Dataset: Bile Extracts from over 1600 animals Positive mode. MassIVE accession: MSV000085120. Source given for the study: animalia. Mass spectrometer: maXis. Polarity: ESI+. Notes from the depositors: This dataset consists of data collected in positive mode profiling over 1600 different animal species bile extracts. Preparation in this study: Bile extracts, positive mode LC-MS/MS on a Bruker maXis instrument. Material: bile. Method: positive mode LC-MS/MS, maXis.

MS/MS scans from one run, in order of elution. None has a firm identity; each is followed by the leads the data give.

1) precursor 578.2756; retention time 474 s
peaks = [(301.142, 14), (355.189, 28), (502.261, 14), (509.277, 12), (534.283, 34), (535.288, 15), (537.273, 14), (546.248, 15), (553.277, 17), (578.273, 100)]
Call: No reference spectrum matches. No formula scored well. Precursor loses CH4O to 546.248, CO2 to 534.283.

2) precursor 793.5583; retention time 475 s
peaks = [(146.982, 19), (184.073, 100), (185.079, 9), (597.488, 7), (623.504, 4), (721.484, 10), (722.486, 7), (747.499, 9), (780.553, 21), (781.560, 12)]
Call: Best ion formula, uncertain: C45H79NO8P+.

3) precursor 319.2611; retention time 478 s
peaks = [(105.072, 74), (107.086, 48, "C8H11+"), (119.085, 58, "C9H11+"), (121.101, 100, "C9H13+"), (133.099, 59, "C10H13+"), (147.118, 80, "C11H15+"), (175.114, 46), (175.146, 55, "C13H19+"), (203.141, 49, "C14H19O+"), (245.225, 51, "C18H29+ (C3H6O2 lost)")]
Call: A weak lead: FA 20:4 methyl ester, C21H34O2, [M+H]+. Estimated probability 0.56.

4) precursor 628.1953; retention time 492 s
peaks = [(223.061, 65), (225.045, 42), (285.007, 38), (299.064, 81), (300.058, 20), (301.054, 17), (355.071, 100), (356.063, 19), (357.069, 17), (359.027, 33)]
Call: Likely siloxane background ion. Estimated probability 0.95.

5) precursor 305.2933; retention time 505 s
peaks = [(109.077, 11, "C6H9N2+"), (122.088, 2), (123.092, 10, "C7H11N2+"), (135.090, 5, "C8H11N2+"), (136.099, 2), (137.106, 8, "C8H13N2+"), (149.109, 2), (276.254, 5), (290.267, 3), (305.292, 100, "C20H37N2+ (precursor)")]
Call: Best ion formula, uncertain: C20H37N2+. Estimated probability 0.56.
Structure candidates for C20H36N2 [M+H]+, most likely first: 2-ethenyl-5-(7-methyltetradecan-7-yl)-1H-imidazole, C=Cc1ncc(C(C)(CCCCCC)CCCCCCC)[nH]1 0.07; 77PPD, CC(C)CCC(C)Nc1ccc(NC(C)CCC(C)C)cc1 0.04; not listed 0.89

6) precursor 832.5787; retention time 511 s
peaks = [(146.982, 56, "C2H5NaO4P+"), (184.073, 100), (627.533, 12), (628.538, 7), (649.514, 37), (650.516, 15), (651.526, 7), (773.507, 24, "C43H75NaO8P+ (C3H9N lost)"), (774.514, 14), (832.580, 23, "C46H84NNaO8P+ (precursor)")]
Call: Best ion formula, uncertain: C46H84NNaO8P+. Class: Glycerophospholipids. Estimated probability 0.61.

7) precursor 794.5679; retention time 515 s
peaks = [(146.982, 49), (184.073, 100, "C5H15NO4P+"), (185.076, 8), (589.515, 13), (590.520, 6), (611.498, 27), (612.502, 11), (735.492, 18, "C42H72O8P+ (C3H9N lost)"), (736.493, 8), (794.569, 20, "C45H81NO8P+ (precursor)")]
Call: Likely formula C45H80NO8P ([M+H]+, ion C45H81NO8P+). Class: Glycerophospholipids. This scan alone may not settle the call. Estimated probability 0.89.

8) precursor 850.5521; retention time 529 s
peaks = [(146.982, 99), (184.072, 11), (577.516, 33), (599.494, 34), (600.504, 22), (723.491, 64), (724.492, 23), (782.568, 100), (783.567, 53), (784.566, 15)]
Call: Best ion formula, uncertain: C45H82NNaO10P+. This ion alone may not settle the call. Estimated probability 0.53.

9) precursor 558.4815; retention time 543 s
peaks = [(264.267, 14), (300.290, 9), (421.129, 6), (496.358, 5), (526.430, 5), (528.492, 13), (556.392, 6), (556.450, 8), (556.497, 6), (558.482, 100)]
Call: Best ion formula, uncertain: C36H64NO3+. This scan alone may not settle the call.

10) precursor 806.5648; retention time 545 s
peaks = [(146.982, 67, "C4H4O4P+"), (184.073, 100), (603.536, 15, "C39H71O4+"), (623.499, 9), (625.516, 27), (626.513, 10), (627.527, 7), (747.496, 6, "C43H72O8P+ (C3H9N lost)"), (749.512, 18, "C43H74O8P+ (C3H7N lost)"), (750.505, 8, "C42H73NO8P+ (C4H8 lost)")]
Call: A weak lead: PC 38:6, C46H80NO8P, [M+H]+. Estimated probability 0.61.

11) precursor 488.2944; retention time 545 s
peaks = [(149.024, 5, "C8H5O3+"), (177.135, 4), (413.267, 14), (414.267, 6, "C25H36NO4+ (CH7NaO2 lost)"), (421.224, 4), (452.266, 5), (470.291, 7, "C26H41NNaO5+ (H2O lost)"), (486.291, 5), (486.497, 12), (488.301, 100, "C26H43NNaO6+ (precursor)")]
Call: Composition C26H43NNaO6+; not identified further. Class: Steroids and steroid derivatives. This scan alone may not settle the call. Estimated probability 0.91.

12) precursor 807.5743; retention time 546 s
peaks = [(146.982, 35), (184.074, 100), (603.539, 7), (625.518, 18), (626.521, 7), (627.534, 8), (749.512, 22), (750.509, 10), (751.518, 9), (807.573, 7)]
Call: A weak lead: PC 38:6, C46H80NO8P, [M+H]+. The selected precursor is its M+1 isotope peak. Estimated probability 0.52.

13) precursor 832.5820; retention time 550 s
peaks = [(146.982, 73, "C2H5NaO4P+"), (184.074, 19), (627.531, 18), (628.541, 11), (649.515, 100), (650.520, 45), (651.520, 12), (773.512, 53, "C43H75NaO8P+ (C3H9N lost)"), (774.508, 24, "C42H74NNaO8P+ (C4H10 lost)"), (832.580, 63, "C46H84NNaO8P+ (precursor)")]
Call: Best ion formula, uncertain: C46H84NNaO8P+. Class: Glycerophospholipids. Estimated probability 0.61.

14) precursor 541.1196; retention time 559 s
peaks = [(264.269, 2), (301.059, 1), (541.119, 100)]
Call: Likely siloxane background ion. This scan alone may not settle the call. Estimated probability 0.93.

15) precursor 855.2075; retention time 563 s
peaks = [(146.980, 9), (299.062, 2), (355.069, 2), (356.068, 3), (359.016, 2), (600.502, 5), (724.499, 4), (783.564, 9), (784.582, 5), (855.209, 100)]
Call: Best ion formula, uncertain: C42H40NaO18+. This scan alone may not settle the call.
